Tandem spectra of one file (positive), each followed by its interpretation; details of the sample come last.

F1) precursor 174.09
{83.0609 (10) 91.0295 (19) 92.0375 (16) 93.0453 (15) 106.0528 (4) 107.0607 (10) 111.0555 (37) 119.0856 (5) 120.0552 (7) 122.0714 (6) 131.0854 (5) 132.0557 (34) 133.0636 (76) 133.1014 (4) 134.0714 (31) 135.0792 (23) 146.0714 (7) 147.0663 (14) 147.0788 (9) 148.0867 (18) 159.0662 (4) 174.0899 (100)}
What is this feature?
Low-mass fragments fit 146.0714 C8H8N3+, 134.0714 C7H8N3+, 132.0557 C7H6N3+, 131.0854 C10H11+, 120.0552 C6H6N3+, 119.0856 C9H11+, 107.0607 C6H7N2+. No formula scored well. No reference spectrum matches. Observed at 9.2 min.

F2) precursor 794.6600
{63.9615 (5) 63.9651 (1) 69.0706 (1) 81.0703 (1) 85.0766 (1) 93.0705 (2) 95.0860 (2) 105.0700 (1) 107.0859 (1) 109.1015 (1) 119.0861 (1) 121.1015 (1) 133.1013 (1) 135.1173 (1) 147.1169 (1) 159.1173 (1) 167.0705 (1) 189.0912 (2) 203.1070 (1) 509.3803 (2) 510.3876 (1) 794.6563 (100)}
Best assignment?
Low-mass fragments fit 159.1173 C12H15+, 147.1169 C11H15+, 119.0861 C9H11+, 109.1015 C8H13+, 107.0859 C8H11+, 105.0700 C8H9+, 95.0860 C7H11+, 93.0705 C7H9+, 85.0766 C4H9N2+, 81.0703 C6H9+, 69.0706 C5H9+. No formula scored well. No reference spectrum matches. Observed at 9.2 min.

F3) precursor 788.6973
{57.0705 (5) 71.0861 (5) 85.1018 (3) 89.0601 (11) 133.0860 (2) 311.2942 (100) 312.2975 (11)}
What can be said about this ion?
Low-mass fragments fit 89.0601 C4H9O2+, 57.0705 C4H9+. No formula scored well. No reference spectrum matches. Observed at 9.2 min.

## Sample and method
Sample origin: Euphorbiaceae
Acquired on: Q-Exactive Plus
Study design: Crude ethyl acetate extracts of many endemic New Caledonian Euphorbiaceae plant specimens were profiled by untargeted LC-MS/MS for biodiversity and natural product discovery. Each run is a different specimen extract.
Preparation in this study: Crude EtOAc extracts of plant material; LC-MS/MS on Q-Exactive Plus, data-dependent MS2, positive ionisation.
Extract: ethyl acetate
Method: Q-Exactive Plus, ddMS2, positive mode
Setting: New Caledonia
Material: plant crude extract
Title: New Caledonian Euphorbiaceae part2
